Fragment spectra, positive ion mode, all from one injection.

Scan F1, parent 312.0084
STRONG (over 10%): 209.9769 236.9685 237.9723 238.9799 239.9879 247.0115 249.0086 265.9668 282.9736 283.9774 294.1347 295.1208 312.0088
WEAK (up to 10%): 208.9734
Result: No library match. Tentative formulas, best first: C13H11ClNO4S+ (score 0.13, explains 57%). Losses from the precursor: C2H4 to 283.9774, C2H6O to 265.9668. tR 234 s.

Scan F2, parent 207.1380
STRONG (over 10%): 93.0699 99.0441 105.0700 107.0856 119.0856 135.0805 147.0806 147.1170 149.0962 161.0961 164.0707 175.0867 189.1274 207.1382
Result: Likely formula C13H18O2 ([M+H]+, ion C13H19O2+). Confidence 0.74. tR 271 s.
Peaks:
- 207.1382 C13H19O2+ (precursor)
- 189.1274 C13H17O+ (loss of H2O)
- 161.0961 C11H13O+ (loss of C2H6O)
- 149.0962 C10H13O+ (loss of C3H6O)
- 147.1170 C11H15+ (loss of C2H4O2)
- 147.0806 C10H11O+ (loss of C3H8O)
- 135.0805 C9H11O+ (loss of C4H8O)
- 119.0856 C9H11+ (loss of C4H8O2)
- 107.0856 C8H11+ (loss of C5H8O2)
- 105.0700 C8H9+ (loss of C5H10O2)
- 99.0441 C5H7O2+ (loss of C8H12)
- 93.0699 C7H9+ (loss of C6H10O2)

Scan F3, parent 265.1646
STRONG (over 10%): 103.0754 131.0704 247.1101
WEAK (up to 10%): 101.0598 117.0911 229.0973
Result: Likely formula C12H24O6 ([M+H]+, ion C12H25O6+). Confidence 0.73. tR 290 s.
Peaks:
- 131.0704 C6H11O3+ (loss of C6H14O3)
- 117.0911 C6H13O2+ (loss of C6H12O4)
- 103.0754 C5H11O2+ (loss of C7H14O4)
- 101.0598 C5H9O2+ (loss of C7H16O4)
Possible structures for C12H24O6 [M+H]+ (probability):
- 18-Crown-6, C1COCCOCCOCCOCCOCCO1 0.19
- CC(O)COC(C)COC(C)COC(C)C(=O)O (in silico) 0.04
- 2-[2-(2-hydroxypropoxy)propoxy]propyl 2-hydroxypropanoate, CC(O)COC(C)COC(C)COC(=O)C(C)O 0.03
- not listed 0.74

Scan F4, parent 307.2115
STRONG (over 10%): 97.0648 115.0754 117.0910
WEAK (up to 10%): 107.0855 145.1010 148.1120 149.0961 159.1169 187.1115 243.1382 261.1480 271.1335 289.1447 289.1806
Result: Likely formula C15H30O6 ([M+H]+, ion C15H31O6+). Confidence 0.82. tR 341 s.
Peaks:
- 159.1169 C12H15+ (loss of C3H16O6)
- 149.0961 C10H13O+ (loss of C5H18O5)
- 145.1010 C11H13+ (loss of C4H18O6)
- 117.0910 C6H13O2+ (loss of C9H18O4)
- 115.0754 C6H11O2+ (loss of C9H20O4)
- 107.0855 C8H11+
- 97.0648 C6H9O+

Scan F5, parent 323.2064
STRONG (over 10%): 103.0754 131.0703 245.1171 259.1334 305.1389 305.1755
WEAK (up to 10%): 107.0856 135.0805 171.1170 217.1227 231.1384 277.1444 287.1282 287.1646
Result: Tentative composition C15H31O7+. Confidence 0.59. tR 345 s.
Peaks:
- 171.1170 C13H15+ (loss of C2H16O7)
- 135.0805 C9H11O+ (loss of C6H20O6)
- 131.0703 C6H11O3+ (loss of C9H20O4)
- 107.0856 C8H11+
- 103.0754 C5H11O2+

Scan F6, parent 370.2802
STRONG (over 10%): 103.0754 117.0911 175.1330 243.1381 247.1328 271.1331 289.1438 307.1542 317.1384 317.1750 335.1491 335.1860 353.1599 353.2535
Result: Likely formula C17H36O7 ([M+NH4]+, ion C17H40NO7+). Much of the strong signal is not assigned to this ion. tR 351 s.

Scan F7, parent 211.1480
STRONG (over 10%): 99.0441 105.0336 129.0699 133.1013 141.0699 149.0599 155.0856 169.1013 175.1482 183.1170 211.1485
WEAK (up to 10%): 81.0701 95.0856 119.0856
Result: Tentative composition C16H19+. Confidence 0.53. tR 461 s.
Peaks:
- 211.1485 C16H19+ (precursor)
- 183.1170 C14H15+ (loss of C2H4)
- 169.1013 C13H13+ (loss of C3H6)
- 155.0856 C12H11+ (loss of C4H8)
- 141.0699 C11H9+ (loss of C5H10)
- 133.1013 C10H13+ (loss of C6H6)
- 129.0699 C10H9+ (loss of C6H10)
- 119.0856 C9H11+ (loss of C7H8)
- 95.0856 C7H11+ (loss of C9H8)
- 81.0701 C6H9+ (loss of C10H10)

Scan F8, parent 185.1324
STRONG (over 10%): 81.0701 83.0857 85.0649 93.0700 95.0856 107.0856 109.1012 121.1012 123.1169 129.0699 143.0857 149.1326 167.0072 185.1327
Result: Tentative composition C14H17+. Confidence 0.89. tR 462 s.
Peaks:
- 185.1327 C14H17+ (precursor)
- 143.0857 C11H11+ (loss of C3H6)
- 129.0699 C10H9+ (loss of C4H8)
- 121.1012 C9H13+ (loss of C5H4)
- 109.1012 C8H13+ (loss of C6H4)
- 107.0856 C8H11+ (loss of C6H6)
- 95.0856 C7H11+ (loss of C7H6)
- 93.0700 C7H9+ (loss of C7H8)
- 83.0857 C6H11+ (loss of C8H6)
- 81.0701 C6H9+ (loss of C8H8)

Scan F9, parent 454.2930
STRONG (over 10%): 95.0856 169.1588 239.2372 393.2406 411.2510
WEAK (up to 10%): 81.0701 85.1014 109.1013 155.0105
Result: Tentative composition C21H45NO7P+. Likely class: Glycerophospholipids. Confidence 0.74. tR 567 s.
Peaks:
- 411.2510 C19H40O7P+ (loss of C2H5N)
- 393.2406 C19H38O6P+ (loss of C2H7NO)
- 239.2372 C16H31O+
- 169.1588 C11H21O+
- 155.0105 C3H8O5P+
- 109.1013 C8H13+
- 95.0856 C7H11+
- 85.1014 C6H13+
- 81.0701 C6H9+

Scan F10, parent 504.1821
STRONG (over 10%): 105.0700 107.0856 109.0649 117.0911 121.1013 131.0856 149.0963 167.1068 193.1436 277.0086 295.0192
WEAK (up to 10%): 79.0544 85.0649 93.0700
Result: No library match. Formula: undetermined. By mass alone: 167.1068 C10H15O2+, 149.0963 C10H13O+, 131.0856 C10H11+, 121.1013 C9H13+, 117.0911 C6H13O2+, 109.0649 C7H9O+, 107.0856 C8H11+, 105.0700 C8H9+, 93.0700 C7H9+, 85.0649 C5H9O+, 79.0544 C6H7+. tR 584 s.

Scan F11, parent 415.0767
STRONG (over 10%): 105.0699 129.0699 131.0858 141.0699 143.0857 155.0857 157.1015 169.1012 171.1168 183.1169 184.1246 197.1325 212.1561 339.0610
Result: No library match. Tentative formulas, best first: C19H20BrN4O2+ (score 0.81, explains 100%). The first would be C19H19BrN4O2 as [M+H]+. Assuming C19H20BrN4O2+: main product ions: 197.1325 C15H17+, 183.1169 C14H15+, 171.1168 C13H15+, 169.1012 C13H13+, 157.1015 C12H13+, 155.0857 C12H11+, 143.0857 C11H11+, 141.0699 C11H9+, 131.0858 C10H11+, 129.0699 C10H9+, 105.0699 C8H9+. tR 601 s.

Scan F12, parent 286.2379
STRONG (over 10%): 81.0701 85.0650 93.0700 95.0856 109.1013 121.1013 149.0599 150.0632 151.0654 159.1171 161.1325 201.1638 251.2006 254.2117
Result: Tentative composition C16H32NO3+. Confidence 0.84. tR 603 s.
Peaks:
- 254.2117 C15H28NO2+ (loss of CH4O)
- 251.2006 C16H27O2+ (loss of H2O + NH3)
- 201.1638 C15H21+ (loss of CH11NO3)
- 121.1013 C9H13+ (loss of C7H19NO3)
- 109.1013 C8H13+ (loss of C8H19NO3)
- 95.0856 C7H11+ (loss of C9H21NO3)
- 93.0700 C7H9+ (loss of C9H23NO3)
- 85.0650 C5H9O+
- 81.0701 C6H9+

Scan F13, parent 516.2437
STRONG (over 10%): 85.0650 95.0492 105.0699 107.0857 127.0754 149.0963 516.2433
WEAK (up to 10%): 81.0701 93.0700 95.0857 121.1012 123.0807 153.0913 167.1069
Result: Tentative composition C24H38NO11+. This ion alone may not settle the call. Confidence 0.61. tR 606 s.
Peaks:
- 516.2433 C24H38NO11+ (precursor)
- 167.1069 C10H15O2+
- 153.0913 C9H13O2+
- 149.0963 C10H13O+
- 127.0754 C7H11O2+
- 123.0807 C8H11O+
- 121.1012 C9H13+
- 107.0857 C8H11+
- 105.0699 C8H9+
- 95.0857 C7H11+
- 95.0492 C6H7O+
- 93.0700 C7H9+
- 85.0650 C5H9O+
- 81.0701 C6H9+

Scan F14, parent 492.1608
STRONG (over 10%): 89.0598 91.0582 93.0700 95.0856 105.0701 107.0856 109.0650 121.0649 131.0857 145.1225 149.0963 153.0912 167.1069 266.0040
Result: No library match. Tentative formulas, best first: C18H32NNaO11P+ (score 0.08, explains 96%). By mass alone: 167.1069 C10H15O2+, 153.0912 C9H13O2+, 149.0963 C10H13O+, 145.1225 C8H17O2+, 131.0857 C10H11+, 121.0649 C8H9O+, 109.0650 C7H9O+, 107.0856 C8H11+, 105.0701 C8H9+, 95.0856 C7H11+, 93.0700 C7H9+, 89.0598 C4H9O2+. Commonly read as 89.0598 (polyethylene glycol unit), though other structures fit. tR 628 s.

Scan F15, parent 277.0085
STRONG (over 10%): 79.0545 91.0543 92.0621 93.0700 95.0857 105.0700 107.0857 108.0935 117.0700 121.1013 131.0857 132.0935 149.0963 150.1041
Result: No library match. Formula: undetermined. tR 633 s.

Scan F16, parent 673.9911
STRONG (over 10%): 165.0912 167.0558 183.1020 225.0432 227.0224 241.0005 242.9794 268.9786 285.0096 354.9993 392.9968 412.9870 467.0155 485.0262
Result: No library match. Formula: undetermined. By mass alone: 165.0912 C10H13O2+. tR 636 s.

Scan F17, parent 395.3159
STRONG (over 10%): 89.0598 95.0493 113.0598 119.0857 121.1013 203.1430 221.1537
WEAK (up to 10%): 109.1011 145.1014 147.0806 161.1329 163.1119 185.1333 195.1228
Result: Likely formula C24H42O4 ([M+H]+, ion C24H43O4+). Confidence 0.85. tR 677 s.
Peaks:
- 221.1537 C14H21O2+ (loss of C10H22O2)
- 203.1430 C14H19O+ (loss of C10H24O3)
- 185.1333 C14H17+
- 163.1119 C11H15O+
- 161.1329 C12H17+
- 147.0806 C10H11O+
- 145.1014 C11H13+
- 121.1013 C9H13+
- 119.0857 C9H11+
- 113.0598 C6H9O2+
- 109.1011 C8H13+
- 95.0493 C6H7O+

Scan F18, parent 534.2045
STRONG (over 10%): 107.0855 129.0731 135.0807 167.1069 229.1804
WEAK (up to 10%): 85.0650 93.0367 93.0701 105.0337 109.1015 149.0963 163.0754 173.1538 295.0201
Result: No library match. Formula: undetermined. By mass alone: 173.1538 C10H21O2+, 167.1069 C10H15O2+, 149.0963 C10H13O+, 135.0807 C9H11O+, 109.1015 C8H13+, 107.0855 C8H11+, 93.0701 C7H9+, 85.0650 C5H9O+. tR 682 s.

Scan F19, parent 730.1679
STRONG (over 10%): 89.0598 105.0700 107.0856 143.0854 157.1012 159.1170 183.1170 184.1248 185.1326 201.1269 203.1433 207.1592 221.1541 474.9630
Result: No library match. Formula: undetermined. By mass alone: 159.1170 C12H15+, 157.1012 C12H13+, 143.0854 C11H11+, 107.0856 C8H11+, 105.0700 C8H9+, 89.0598 C4H9O2+. Commonly read as 89.0598 (polyethylene glycol unit), though other structures fit. tR 688 s.

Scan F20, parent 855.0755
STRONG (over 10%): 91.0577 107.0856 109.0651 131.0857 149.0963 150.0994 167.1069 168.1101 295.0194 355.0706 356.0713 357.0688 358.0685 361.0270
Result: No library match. Formula: undetermined. By mass alone: 167.1069 C10H15O2+, 149.0963 C10H13O+, 131.0857 C10H11+, 109.0651 C7H9O+, 107.0856 C8H11+. tR 717 s.

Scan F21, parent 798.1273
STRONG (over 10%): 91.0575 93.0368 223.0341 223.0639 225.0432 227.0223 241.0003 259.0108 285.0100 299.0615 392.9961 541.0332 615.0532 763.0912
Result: Reads as siloxane background ion. Confidence 0.95. tR 769 s.

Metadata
Source given for the study: environmental samples
Acquired on: Q Exactive
Study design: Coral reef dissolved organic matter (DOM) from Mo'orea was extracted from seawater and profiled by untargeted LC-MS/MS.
Setting: coral reef, Mo'orea
Method: Q Exactive LC-MS/MS, PPL extract
Material: seawater DOM (PPL extract)
Study: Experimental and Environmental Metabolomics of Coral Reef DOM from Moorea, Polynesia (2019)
